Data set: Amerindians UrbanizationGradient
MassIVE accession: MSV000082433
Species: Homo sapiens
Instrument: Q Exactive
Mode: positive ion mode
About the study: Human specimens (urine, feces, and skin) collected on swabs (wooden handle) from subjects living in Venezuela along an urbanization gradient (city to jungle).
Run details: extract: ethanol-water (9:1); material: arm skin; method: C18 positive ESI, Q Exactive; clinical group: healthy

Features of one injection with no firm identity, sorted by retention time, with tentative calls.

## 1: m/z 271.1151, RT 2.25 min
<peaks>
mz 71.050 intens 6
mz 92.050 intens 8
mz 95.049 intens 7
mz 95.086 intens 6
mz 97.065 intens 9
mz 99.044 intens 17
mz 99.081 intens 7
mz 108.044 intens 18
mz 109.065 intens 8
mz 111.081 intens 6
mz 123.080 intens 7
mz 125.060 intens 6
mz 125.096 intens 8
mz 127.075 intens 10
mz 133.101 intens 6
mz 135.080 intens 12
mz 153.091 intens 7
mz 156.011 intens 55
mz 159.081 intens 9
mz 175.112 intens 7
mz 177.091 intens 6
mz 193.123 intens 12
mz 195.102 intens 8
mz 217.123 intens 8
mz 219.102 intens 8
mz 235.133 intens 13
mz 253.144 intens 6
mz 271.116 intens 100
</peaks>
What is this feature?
Ion formula probably C11H20NaO6+. This ion alone may not settle the call. Confidence 0.85.
Annotated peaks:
- 271.116 = precursor
- 195.102 = C11H15O3+
- 177.091 = C11H13O2+
- 153.091 = C9H13O2+
- 127.075 = C7H11O2+
- 125.060 = C7H9O2+
- 111.081 = C7H11O+
- 109.065 = C7H9O+
- 99.081 = C6H11O+
- 99.044 = C5H7O2+
- 97.065 = C6H9O+
- 95.086 = C7H11+
- 95.049 = C6H7O+
- 71.050 = C4H7O+

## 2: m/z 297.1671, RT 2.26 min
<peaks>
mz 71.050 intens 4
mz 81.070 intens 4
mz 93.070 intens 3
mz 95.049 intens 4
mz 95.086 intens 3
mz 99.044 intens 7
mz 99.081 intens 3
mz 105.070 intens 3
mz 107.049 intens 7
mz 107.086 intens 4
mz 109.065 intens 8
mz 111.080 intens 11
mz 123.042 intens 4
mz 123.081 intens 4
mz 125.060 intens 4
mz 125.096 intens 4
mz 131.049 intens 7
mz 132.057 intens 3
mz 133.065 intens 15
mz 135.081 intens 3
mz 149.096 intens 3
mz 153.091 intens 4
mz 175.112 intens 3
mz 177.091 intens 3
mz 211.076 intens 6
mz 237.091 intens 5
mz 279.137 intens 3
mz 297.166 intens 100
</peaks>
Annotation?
Formula candidates: C14H26NaO5+ (86% of fragment height). Small ions: 107.086 C8H11+, 105.070 C8H9+, 95.086 C7H11+, 93.070 C7H9+, 81.070 C6H9+, 71.050 C4H7O+.

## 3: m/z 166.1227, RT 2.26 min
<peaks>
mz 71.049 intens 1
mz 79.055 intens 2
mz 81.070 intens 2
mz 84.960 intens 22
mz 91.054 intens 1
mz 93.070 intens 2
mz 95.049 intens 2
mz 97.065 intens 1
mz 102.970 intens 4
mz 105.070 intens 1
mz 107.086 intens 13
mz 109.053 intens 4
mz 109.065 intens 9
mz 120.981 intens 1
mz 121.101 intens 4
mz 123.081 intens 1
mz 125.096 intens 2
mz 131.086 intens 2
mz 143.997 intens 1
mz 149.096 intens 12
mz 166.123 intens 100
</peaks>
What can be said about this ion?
Ion formula C10H16NO+; adduct and structure open. Confidence 0.93.
Annotated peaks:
- 166.123 = precursor
- 131.086 = C10H11+
- 109.065 = C7H9O+
- 109.053 = C6H7NO+•
- 107.086 = C8H11+
- 105.070 = C8H9+
- 97.065 = C6H9O+
- 95.049 = C6H7O+
- 93.070 = C7H9+
- 91.054 = C7H7+
- 81.070 = C6H9+
- 79.055 = C6H7+
- 71.049 = C4H7O+

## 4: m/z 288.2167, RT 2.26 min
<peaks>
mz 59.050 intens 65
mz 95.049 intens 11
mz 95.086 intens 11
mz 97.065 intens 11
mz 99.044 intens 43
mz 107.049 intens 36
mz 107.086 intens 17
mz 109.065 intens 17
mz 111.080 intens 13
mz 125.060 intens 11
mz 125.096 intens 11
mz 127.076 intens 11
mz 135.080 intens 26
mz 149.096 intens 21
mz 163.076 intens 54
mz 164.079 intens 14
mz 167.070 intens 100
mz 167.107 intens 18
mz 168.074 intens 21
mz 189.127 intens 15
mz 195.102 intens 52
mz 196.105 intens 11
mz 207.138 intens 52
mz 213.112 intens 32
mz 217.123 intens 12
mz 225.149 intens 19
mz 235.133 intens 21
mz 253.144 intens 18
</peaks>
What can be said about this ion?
Ion C15H30NO4+, likely [M+NH4]+ of C15H26O4; structure open. This scan alone may not settle the call. Confidence 0.75.
Annotated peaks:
- 225.149 = C13H21O3+
- 207.138 = C13H19O2+
- 189.127 = C13H17O+
- 127.076 = C7H11O2+
- 125.060 = C7H9O2+
- 111.080 = C7H11O+
- 109.065 = C7H9O+
- 107.086 = C8H11+
- 107.049 = C7H7O+
- 99.044 = C5H7O2+
- 97.065 = C6H9O+
- 95.086 = C7H11+
- 95.049 = C6H7O+
- 59.050 = C3H7O+

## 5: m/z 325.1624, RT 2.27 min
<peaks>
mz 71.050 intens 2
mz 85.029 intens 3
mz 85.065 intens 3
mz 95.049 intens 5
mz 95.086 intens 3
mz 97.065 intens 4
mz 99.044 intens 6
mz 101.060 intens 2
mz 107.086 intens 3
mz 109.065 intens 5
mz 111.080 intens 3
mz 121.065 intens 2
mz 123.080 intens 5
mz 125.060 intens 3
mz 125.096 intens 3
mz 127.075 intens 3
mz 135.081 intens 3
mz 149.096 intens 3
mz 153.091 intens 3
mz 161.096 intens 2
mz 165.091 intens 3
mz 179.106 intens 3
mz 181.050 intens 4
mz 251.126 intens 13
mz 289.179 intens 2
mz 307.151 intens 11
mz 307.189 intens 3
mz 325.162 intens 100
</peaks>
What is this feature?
Ion C15H26NaO6+, likely [M+Na]+ of C15H26O6; structure open. Confidence 0.89.
Annotated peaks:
- 325.162 = precursor
- 307.151 = C15H24NaO5+
- 251.126 = C12H20NaO4+
- 179.106 = C11H15O2+
- 165.091 = C10H13O2+
- 161.096 = C11H13O+
- 153.091 = C9H13O2+
- 127.075 = C7H11O2+
- 125.060 = C7H9O2+
- 121.065 = C8H9O+
- 111.080 = C7H11O+
- 109.065 = C7H9O+
- 107.086 = C8H11+
- 101.060 = C5H9O2+
- 99.044 = C5H7O2+
- 97.065 = C6H9O+
- 95.086 = C7H11+
- 95.049 = C6H7O+
- 85.065 = C5H9O+
- 85.029 = C4H5O2+
- 71.050 = C4H7O+

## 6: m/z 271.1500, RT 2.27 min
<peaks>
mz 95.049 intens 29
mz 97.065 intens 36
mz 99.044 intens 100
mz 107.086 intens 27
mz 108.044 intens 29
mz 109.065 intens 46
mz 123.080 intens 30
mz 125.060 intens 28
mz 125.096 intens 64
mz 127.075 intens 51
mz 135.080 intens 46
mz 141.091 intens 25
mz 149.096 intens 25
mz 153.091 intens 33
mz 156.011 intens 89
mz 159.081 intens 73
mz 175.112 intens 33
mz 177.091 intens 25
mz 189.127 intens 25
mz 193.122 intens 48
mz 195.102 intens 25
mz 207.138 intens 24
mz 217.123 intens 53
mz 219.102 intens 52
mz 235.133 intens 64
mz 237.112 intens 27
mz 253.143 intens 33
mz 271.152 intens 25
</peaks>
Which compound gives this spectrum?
Small ions: 107.086 C8H11+.

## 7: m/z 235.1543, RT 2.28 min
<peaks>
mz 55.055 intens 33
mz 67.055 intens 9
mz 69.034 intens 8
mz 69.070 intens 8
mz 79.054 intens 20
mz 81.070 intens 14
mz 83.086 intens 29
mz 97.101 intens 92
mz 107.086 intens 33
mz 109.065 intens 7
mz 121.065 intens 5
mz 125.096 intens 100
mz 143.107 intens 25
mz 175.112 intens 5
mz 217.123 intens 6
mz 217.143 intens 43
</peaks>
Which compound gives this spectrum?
A weak lead: MG 8:0;O, C11H22O5, [M+H]+. Confidence 0.76.
Annotated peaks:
- 217.143 = C11H21O4+
- 143.107 = C8H15O2+
- 121.065 = C8H9O+
- 109.065 = C7H9O+
- 107.086 = C8H11+
- 97.101 = C7H13+
- 83.086 = C6H11+
- 81.070 = C6H9+
- 79.054 = C6H7+
- 69.070 = C5H9+
- 69.034 = C4H5O+
- 67.055 = C5H7+
- 55.055 = C4H7+

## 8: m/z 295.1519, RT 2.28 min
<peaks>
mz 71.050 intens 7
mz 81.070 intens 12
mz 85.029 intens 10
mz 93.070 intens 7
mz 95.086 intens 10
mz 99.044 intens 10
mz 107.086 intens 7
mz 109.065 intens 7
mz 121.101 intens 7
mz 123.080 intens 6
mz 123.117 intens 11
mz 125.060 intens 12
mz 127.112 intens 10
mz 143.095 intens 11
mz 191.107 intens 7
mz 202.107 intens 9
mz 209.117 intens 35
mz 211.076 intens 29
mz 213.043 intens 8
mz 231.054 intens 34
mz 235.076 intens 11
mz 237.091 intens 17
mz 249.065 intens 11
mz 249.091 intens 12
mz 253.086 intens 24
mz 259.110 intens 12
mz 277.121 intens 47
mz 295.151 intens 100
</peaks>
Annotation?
Ion formula probably C14H24NaO5+. This scan alone may not settle the call. Much of the strong signal is not assigned to this ion.

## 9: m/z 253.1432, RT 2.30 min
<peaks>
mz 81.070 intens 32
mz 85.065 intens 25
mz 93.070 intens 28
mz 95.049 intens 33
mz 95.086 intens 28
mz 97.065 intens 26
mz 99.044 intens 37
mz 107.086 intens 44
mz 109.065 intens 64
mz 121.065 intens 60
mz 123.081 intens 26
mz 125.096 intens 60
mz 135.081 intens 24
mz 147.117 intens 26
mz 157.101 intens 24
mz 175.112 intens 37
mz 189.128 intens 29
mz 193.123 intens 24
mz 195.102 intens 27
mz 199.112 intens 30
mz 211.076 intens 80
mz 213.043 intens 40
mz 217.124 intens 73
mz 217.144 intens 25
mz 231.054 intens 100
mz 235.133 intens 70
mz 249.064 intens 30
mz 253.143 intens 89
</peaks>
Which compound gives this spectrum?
Ion formula C14H21O4+; adduct and structure open. Confidence 0.99.
Annotated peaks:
- 253.143 = precursor
- 235.133 = C14H19O3+
- 217.124 = C14H17O2+
- 199.112 = C14H15O+
- 195.102 = C11H15O3+
- 193.123 = C12H17O2+
- 189.128 = C13H17O+
- 175.112 = C12H15O+
- 157.101 = C12H13+
- 147.117 = C11H15+
- 121.065 = C8H9O+
- 109.065 = C7H9O+
- 107.086 = C8H11+
- 99.044 = C5H7O2+
- 97.065 = C6H9O+
- 95.086 = C7H11+
- 95.049 = C6H7O+
- 93.070 = C7H9+
- 85.065 = C5H9O+
- 81.070 = C6H9+

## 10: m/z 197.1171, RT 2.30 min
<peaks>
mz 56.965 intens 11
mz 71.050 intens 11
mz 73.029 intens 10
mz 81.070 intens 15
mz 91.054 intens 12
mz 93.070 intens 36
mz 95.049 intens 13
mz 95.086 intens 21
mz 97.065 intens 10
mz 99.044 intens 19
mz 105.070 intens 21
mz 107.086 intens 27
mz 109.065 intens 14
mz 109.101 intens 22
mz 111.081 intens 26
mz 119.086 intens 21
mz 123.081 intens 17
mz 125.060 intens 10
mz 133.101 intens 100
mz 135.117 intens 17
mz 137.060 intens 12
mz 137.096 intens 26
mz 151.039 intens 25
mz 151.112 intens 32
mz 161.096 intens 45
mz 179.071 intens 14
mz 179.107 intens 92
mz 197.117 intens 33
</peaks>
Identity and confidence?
Likely Loliolide, CC1(C)CC(O)CC2(C)OC(=O)C=C12 (C11H16O3, [M+H]+). Confidence 0.80.
Annotated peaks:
- 197.117 = precursor
- 179.107 = C11H15O2+
- 161.096 = C11H13O+
- 151.112 = C10H15O+
- 137.096 = C9H13O+
- 137.060 = C8H9O2+
- 135.117 = C10H15+
- 125.060 = C7H9O2+
- 119.086 = C9H11+
- 111.081 = C7H11O+
- 109.101 = C8H13+
- 109.065 = C7H9O+
- 107.086 = C8H11+
- 105.070 = C8H9+
- 99.044 = C5H7O2+
- 97.065 = C6H9O+
- 95.086 = C7H11+
- 95.049 = C6H7O+
- 93.070 = C7H9+
- 91.054 = C7H7+
- 81.070 = C6H9+
- 73.029 = C3H5O2+
- 71.050 = C4H7O+
Possible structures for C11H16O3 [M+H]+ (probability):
- Loliolide, CC1(C)CC(O)CC2(C)OC(=O)C=C12 (0.80)
- none of these (0.20)

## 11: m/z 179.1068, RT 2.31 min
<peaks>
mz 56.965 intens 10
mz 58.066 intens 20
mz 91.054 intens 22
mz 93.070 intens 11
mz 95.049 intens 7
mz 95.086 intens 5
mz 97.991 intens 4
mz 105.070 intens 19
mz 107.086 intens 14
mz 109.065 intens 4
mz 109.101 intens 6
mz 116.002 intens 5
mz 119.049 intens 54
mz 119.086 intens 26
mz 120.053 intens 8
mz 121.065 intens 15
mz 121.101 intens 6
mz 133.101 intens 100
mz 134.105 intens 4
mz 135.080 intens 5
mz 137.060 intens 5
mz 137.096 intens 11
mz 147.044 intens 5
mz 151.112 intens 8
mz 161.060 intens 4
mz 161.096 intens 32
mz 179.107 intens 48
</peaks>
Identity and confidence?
Ion C11H15O2+, likely [M+H]+ of C11H14O2; structure open. Confidence 0.75.
Annotated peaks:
- 179.107 = precursor
- 161.096 = C11H13O+
- 151.112 = C10H15O+
- 137.096 = C9H13O+
- 137.060 = C8H9O2+
- 121.065 = C8H9O+
- 119.086 = C9H11+
- 119.049 = C8H7O+
- 109.101 = C8H13+
- 109.065 = C7H9O+
- 107.086 = C8H11+
- 105.070 = C8H9+
- 95.086 = C7H11+
- 95.049 = C6H7O+
- 93.070 = C7H9+
- 91.054 = C7H7+
Possible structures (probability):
- Loliolide, CC1(C)CC(O)CC2(C)OC(=O)C=C12 as [M+H-H2O]+ (0.19)
- 4a,7-dimethyl-6,8a-dihydro-5H-chromen-2-one, CC1=CC2OC(=O)C=CC2(C)CC1 as [M+H]+ (0.04)
- none of these (0.77)

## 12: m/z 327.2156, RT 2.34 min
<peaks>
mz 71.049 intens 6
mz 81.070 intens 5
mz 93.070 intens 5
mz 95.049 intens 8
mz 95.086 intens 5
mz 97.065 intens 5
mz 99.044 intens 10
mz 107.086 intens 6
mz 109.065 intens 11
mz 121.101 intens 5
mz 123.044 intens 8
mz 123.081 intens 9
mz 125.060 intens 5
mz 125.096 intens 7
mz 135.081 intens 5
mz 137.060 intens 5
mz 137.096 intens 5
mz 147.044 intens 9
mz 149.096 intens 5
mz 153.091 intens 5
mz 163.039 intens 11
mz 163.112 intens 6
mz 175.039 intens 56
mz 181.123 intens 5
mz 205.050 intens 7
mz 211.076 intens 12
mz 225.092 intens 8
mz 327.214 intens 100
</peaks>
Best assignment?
Small ions: 163.112 C11H15O+, 107.086 C8H11+, 95.086 C7H11+, 93.070 C7H9+, 81.070 C6H9+, 71.049 C4H7O+.

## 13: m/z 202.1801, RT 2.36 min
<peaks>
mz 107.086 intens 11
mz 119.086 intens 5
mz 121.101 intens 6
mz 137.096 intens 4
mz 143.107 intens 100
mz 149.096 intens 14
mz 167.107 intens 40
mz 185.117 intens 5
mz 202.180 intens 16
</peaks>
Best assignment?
Likely Hexanoylcholine, CCCCCC(=O)OCC[N+](C)(C)C (C11H24NO2, [M]+). Likely class: Organonitrogen compounds. Confidence 0.72.
Annotated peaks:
- 202.180 = precursor
- 143.107 = C8H15O2+
- 107.086 = C8H11+
Possible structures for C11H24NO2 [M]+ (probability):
- Hexanoylcholine, CCCCCC(=O)OCC[N+](C)(C)C (0.72)
- none of these (0.28)

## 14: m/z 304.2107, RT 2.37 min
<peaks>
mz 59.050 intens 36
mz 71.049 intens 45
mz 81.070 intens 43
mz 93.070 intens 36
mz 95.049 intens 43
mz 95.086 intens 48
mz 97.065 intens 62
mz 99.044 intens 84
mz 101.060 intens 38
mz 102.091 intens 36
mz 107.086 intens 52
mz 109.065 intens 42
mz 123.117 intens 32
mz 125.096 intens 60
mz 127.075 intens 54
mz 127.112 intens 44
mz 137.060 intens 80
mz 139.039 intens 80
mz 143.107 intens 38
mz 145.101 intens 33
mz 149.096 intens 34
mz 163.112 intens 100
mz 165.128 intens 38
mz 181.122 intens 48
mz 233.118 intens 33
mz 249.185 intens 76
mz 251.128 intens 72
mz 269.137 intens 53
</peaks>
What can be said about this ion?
A weak lead: CAR 8:0;O, C15H29NO5, [M+H]+. This scan alone may not settle the call. Confidence 0.55.
Annotated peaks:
- 165.128 = C11H17O+
- 163.112 = C11H15O+
- 145.101 = C11H13+
- 143.107 = C8H15O2+
- 139.039 = C7H7O3+
- 137.060 = C8H9O2+
- 127.112 = C8H15O+
- 127.075 = C7H11O2+
- 123.117 = C9H15+
- 109.065 = C7H9O+
- 107.086 = C8H11+
- 102.091 = C5H12NO+
- 101.060 = C5H9O2+
- 99.044 = C5H7O2+
- 97.065 = C6H9O+
- 95.086 = C7H11+
- 95.049 = C6H7O+
- 93.070 = C7H9+
- 81.070 = C6H9+
- 71.049 = C4H7O+
- 59.050 = C3H7O+

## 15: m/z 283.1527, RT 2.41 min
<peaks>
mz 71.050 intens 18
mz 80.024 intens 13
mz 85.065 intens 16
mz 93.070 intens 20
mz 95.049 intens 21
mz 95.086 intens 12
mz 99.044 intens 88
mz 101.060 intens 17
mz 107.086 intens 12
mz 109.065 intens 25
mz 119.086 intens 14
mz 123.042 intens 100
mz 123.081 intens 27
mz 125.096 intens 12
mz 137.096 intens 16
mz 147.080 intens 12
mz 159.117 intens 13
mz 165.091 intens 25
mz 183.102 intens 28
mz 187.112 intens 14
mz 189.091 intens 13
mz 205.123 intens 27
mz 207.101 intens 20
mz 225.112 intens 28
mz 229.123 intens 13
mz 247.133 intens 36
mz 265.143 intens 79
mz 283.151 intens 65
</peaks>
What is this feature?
Neutral losses: H2O to 265.143, 2 H2O to 247.133, C6H10O4 to 137.096. Small ions: 159.117 C12H15+, 119.086 C9H11+, 107.086 C8H11+, 95.086 C7H11+, 93.070 C7H9+, 80.024 C3H2N3+, 71.050 C4H7O+.

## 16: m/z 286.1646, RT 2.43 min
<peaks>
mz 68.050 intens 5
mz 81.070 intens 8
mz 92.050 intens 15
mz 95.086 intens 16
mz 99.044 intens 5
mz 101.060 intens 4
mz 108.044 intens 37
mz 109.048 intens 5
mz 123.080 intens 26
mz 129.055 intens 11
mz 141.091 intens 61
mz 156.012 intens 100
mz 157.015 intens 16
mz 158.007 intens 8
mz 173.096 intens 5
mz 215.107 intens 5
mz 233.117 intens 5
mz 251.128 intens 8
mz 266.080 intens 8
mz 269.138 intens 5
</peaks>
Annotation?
Ion formula probably C14H24NO5+. Confidence 0.82.
Annotated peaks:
- 269.138 = C14H21O5+
- 251.128 = C14H19O4+
- 233.117 = C14H17O3+
- 215.107 = C14H15O2+
- 173.096 = C12H13O+
- 141.091 = C8H13O2+
- 129.055 = C6H9O3+
- 101.060 = C5H9O2+
- 99.044 = C5H7O2+
- 95.086 = C7H11+
- 81.070 = C6H9+

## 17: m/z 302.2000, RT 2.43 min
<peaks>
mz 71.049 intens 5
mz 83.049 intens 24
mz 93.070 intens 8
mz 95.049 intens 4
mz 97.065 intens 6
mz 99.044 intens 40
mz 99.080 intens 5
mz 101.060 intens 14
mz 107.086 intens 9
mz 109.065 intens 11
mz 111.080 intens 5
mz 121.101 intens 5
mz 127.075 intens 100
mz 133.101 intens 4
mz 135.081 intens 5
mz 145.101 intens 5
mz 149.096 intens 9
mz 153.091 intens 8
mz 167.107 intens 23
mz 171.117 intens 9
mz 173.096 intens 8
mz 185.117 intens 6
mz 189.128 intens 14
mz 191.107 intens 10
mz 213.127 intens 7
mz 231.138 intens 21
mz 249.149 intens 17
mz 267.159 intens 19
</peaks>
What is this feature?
Small ions: 107.086 C8H11+, 93.070 C7H9+, 71.049 C4H7O+.

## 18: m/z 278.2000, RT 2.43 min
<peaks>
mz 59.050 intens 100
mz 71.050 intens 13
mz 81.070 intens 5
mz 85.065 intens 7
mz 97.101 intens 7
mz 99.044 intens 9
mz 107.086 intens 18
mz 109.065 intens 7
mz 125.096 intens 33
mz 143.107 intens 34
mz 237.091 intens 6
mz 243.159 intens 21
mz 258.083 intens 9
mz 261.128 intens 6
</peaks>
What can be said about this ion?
Small ions: 97.101 C7H13+, 71.050 C4H7O+, 59.050 C3H7O+.

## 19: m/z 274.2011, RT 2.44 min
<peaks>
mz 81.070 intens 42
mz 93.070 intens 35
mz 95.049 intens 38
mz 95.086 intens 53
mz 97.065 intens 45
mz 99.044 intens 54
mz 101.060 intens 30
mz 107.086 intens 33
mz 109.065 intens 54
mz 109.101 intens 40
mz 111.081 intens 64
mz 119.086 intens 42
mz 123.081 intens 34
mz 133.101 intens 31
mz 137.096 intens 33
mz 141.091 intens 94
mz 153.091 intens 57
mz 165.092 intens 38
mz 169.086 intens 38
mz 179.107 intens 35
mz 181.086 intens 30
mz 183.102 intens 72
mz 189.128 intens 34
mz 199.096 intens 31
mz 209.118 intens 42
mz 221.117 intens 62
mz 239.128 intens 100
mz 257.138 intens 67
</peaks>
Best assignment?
Ion formula probably C14H28NO4+. Confidence 0.81.
Annotated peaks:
- 189.128 = C13H17O+
- 179.107 = C11H15O2+
- 141.091 = C8H13O2+
- 137.096 = C9H13O+
- 119.086 = C9H11+
- 111.081 = C7H11O+
- 109.101 = C8H13+
- 109.065 = C7H9O+
- 107.086 = C8H11+
- 101.060 = C5H9O2+
- 99.044 = C5H7O2+
- 97.065 = C6H9O+
- 95.086 = C7H11+
- 95.049 = C6H7O+
- 93.070 = C7H9+
- 81.070 = C6H9+
